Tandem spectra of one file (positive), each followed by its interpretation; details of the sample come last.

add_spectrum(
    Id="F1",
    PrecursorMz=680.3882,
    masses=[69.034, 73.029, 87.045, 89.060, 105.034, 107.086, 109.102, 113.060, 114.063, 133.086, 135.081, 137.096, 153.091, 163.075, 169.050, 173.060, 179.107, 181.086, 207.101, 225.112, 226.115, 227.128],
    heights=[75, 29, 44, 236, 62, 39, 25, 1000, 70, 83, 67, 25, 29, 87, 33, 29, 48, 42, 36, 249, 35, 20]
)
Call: Low-mass fragments fit 113.060 C6H9O2+, 89.060 C4H9O2+, 69.034 C4H5O+. Formula: undetermined. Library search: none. Observed at 13.7 min.

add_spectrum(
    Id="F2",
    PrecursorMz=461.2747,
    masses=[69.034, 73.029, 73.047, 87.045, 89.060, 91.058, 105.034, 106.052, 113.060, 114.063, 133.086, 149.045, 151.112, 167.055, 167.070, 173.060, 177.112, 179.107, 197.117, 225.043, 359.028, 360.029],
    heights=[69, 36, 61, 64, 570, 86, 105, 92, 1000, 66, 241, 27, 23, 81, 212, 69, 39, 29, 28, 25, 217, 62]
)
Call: Low-mass fragments fit 113.060 C6H9O2+, 89.060 C4H9O2+, 87.045 C4H7O2+, 69.034 C4H5O+. Formula: undetermined. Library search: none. Observed at 13.7 min.

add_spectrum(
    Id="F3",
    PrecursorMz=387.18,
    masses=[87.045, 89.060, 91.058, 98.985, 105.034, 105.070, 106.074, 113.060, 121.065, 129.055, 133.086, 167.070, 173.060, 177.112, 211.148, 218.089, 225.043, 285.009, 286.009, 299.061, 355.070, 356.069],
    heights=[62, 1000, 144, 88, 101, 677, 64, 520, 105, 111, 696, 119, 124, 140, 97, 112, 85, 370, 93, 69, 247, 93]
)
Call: Low-mass fragments fit 113.060 C6H9O2+, 105.070 C8H9+, 89.060 C4H9O2+, 87.045 C4H7O2+. Formula: undetermined. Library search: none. Observed at 13.7 min.

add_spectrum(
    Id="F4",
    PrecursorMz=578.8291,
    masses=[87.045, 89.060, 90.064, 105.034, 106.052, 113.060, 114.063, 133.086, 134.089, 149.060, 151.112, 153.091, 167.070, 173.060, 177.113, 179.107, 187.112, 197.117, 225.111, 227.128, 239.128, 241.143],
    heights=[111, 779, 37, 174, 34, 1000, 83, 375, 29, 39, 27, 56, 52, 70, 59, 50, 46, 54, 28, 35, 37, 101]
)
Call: Low-mass fragments fit 113.060 C6H9O2+, 89.060 C4H9O2+, 87.045 C4H7O2+. Formula: undetermined. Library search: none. Observed at 13.7 min.

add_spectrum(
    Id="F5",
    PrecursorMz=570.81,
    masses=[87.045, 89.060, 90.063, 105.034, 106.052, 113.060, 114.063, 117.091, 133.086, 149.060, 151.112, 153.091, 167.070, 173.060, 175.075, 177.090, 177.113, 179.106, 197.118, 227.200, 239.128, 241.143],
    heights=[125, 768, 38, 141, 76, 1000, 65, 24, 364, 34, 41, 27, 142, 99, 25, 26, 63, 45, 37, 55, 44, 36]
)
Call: Low-mass fragments fit 113.060 C6H9O2+, 89.060 C4H9O2+, 87.045 C4H7O2+. Formula: undetermined. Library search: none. Observed at 13.7 min.

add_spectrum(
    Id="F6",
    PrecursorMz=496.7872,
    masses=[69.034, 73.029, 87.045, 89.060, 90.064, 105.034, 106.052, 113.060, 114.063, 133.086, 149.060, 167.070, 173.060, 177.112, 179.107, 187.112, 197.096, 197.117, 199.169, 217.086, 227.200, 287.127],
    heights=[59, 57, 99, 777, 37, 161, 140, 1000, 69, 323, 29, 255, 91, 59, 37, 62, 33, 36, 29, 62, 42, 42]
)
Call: Low-mass fragments fit 113.060 C6H9O2+, 89.060 C4H9O2+, 87.045 C4H7O2+, 73.029 C3H5O2+, 69.034 C4H5O+. Formula: undetermined. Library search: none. Observed at 13.7 min.

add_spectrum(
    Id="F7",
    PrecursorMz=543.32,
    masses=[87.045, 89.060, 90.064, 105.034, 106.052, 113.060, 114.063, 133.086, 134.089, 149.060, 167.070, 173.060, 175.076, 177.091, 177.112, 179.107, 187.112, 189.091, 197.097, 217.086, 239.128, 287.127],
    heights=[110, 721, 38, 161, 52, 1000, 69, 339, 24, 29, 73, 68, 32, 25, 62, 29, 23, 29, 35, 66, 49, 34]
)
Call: Low-mass fragments fit 113.060 C6H9O2+, 89.060 C4H9O2+, 87.045 C4H7O2+. Formula: undetermined. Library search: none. Observed at 13.8 min.

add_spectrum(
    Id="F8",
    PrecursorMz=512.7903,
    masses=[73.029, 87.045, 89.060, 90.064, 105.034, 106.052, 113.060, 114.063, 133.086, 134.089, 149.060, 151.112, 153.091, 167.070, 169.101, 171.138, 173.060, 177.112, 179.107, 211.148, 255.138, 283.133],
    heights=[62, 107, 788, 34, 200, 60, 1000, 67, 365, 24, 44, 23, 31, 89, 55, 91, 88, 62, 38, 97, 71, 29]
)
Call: Low-mass fragments fit 113.060 C6H9O2+, 89.060 C4H9O2+, 87.045 C4H7O2+, 73.029 C3H5O2+. Formula: undetermined. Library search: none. Observed at 13.8 min.

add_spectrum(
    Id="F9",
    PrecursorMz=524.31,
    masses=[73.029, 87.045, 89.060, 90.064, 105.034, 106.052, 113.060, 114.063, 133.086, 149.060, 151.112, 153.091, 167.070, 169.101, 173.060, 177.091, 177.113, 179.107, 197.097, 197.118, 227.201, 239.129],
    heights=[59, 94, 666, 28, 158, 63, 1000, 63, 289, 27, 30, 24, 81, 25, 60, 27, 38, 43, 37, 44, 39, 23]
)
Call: Low-mass fragments fit 113.060 C6H9O2+, 89.060 C4H9O2+, 87.045 C4H7O2+, 73.029 C3H5O2+. Formula: undetermined. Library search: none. Observed at 13.8 min.

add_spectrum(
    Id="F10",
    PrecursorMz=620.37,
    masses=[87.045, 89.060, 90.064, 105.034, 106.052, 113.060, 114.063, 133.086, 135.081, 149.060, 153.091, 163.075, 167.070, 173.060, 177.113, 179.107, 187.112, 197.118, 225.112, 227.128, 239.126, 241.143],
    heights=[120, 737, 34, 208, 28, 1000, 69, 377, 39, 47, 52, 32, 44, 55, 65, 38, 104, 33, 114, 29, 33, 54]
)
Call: Low-mass fragments fit 113.060 C6H9O2+, 89.060 C4H9O2+, 87.045 C4H7O2+. Formula: undetermined. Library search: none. Observed at 13.8 min.

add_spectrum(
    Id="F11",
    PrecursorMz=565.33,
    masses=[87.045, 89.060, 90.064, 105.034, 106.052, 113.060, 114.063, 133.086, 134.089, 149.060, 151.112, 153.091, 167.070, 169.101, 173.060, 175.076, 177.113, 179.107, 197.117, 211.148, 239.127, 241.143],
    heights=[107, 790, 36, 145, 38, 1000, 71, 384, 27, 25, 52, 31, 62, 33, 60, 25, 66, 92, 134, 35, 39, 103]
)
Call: Low-mass fragments fit 113.060 C6H9O2+, 89.060 C4H9O2+, 87.045 C4H7O2+. Formula: undetermined. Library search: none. Observed at 13.8 min.

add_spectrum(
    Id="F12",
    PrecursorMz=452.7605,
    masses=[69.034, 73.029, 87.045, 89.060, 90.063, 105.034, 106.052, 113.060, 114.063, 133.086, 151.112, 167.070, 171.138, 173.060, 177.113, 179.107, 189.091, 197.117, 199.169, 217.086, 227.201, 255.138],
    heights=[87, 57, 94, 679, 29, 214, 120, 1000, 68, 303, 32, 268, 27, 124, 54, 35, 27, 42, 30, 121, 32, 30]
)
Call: Low-mass fragments fit 113.060 C6H9O2+, 89.060 C4H9O2+, 87.045 C4H7O2+, 73.029 C3H5O2+, 69.034 C4H5O+. Formula: undetermined. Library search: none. Observed at 13.8 min.

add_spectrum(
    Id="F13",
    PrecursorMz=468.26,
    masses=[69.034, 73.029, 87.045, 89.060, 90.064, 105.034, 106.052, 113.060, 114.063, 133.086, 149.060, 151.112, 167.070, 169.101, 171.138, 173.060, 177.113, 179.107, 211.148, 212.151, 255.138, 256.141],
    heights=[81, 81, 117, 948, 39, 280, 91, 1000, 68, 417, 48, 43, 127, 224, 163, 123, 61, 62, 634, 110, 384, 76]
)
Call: Low-mass fragments fit 113.060 C6H9O2+, 89.060 C4H9O2+, 87.045 C4H7O2+, 73.029 C3H5O2+, 69.034 C4H5O+. Formula: undetermined. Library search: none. Observed at 13.8 min.

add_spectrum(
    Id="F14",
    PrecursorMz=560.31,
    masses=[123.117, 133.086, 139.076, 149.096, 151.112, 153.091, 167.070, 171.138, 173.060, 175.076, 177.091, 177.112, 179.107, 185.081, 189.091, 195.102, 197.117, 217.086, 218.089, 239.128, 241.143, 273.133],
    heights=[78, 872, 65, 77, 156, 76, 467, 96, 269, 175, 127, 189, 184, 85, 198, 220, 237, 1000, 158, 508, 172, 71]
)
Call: Low-mass fragments fit 123.117 C9H15+. Formula: undetermined. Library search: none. Observed at 13.8 min.

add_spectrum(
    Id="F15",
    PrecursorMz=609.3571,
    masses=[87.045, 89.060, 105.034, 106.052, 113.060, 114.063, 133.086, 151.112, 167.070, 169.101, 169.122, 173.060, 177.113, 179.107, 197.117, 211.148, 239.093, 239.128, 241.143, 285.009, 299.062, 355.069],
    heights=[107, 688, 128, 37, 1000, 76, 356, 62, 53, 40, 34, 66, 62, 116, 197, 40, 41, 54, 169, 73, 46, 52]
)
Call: Low-mass fragments fit 113.060 C6H9O2+, 89.060 C4H9O2+, 87.045 C4H7O2+. Formula: undetermined. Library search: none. Observed at 13.8 min.

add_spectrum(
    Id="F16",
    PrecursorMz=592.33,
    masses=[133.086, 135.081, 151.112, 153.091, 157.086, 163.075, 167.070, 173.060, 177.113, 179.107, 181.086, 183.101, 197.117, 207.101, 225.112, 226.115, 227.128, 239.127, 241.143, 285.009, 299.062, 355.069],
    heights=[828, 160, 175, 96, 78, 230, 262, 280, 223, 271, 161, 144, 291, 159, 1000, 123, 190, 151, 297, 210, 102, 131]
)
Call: Formula: undetermined. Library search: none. Observed at 13.8 min.

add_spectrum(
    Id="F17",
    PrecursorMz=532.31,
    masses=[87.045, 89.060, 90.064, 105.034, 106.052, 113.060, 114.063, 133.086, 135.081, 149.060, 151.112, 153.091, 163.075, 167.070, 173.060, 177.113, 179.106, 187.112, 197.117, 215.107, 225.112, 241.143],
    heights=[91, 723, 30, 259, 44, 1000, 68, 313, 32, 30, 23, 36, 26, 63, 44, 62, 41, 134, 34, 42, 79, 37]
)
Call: Low-mass fragments fit 113.060 C6H9O2+, 89.060 C4H9O2+, 87.045 C4H7O2+. Formula: undetermined. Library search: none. Observed at 13.8 min.

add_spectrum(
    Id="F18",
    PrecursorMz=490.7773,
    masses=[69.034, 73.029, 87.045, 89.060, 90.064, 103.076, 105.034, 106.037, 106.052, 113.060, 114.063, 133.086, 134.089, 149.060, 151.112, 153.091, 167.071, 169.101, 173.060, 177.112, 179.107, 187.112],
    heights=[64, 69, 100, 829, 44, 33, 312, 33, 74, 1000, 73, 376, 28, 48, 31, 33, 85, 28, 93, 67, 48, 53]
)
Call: Low-mass fragments fit 113.060 C6H9O2+, 89.060 C4H9O2+, 87.045 C4H7O2+, 73.029 C3H5O2+, 69.034 C4H5O+. Formula: undetermined. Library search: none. Observed at 13.8 min.

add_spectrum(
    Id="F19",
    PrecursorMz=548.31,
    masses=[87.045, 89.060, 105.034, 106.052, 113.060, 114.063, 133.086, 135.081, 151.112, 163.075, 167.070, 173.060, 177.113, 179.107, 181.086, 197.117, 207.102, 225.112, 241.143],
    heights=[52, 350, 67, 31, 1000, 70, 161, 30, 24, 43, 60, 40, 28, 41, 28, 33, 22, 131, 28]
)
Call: Low-mass fragments fit 113.060 C6H9O2+, 89.060 C4H9O2+, 87.045 C4H7O2+. Formula: undetermined. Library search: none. Observed at 13.8 min.

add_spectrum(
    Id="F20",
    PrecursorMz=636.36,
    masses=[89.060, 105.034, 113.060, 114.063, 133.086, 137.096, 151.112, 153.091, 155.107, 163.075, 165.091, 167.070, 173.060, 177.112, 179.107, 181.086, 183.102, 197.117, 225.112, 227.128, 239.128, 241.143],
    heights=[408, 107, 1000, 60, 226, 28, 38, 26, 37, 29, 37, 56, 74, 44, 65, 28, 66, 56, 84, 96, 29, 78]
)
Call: Low-mass fragments fit 113.060 C6H9O2+, 89.060 C4H9O2+. Formula: undetermined. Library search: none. Observed at 13.9 min.

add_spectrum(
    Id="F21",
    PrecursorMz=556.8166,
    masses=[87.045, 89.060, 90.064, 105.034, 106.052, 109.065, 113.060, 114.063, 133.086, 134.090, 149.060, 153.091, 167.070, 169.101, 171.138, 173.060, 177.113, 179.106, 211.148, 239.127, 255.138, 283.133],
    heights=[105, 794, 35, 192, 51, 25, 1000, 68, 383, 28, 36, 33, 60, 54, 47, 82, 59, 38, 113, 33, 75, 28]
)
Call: Low-mass fragments fit 113.060 C6H9O2+, 89.060 C4H9O2+, 87.045 C4H7O2+. Formula: undetermined. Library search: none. Observed at 13.9 min.

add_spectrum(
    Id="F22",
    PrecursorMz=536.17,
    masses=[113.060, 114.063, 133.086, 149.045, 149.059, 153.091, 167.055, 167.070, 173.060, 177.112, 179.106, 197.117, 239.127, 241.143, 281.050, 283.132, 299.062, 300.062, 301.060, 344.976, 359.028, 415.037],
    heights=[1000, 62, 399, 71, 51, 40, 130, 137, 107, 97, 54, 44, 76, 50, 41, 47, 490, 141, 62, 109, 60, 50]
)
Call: Reads as siloxane background ion. Estimated probability 0.95. Observed at 13.9 min.

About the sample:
Organism: Theonella swinhoei
Instrument: Q Exactive
Preparation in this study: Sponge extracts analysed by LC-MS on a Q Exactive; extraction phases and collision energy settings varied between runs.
Dataset: Theonella swinhoei (white chemotype)
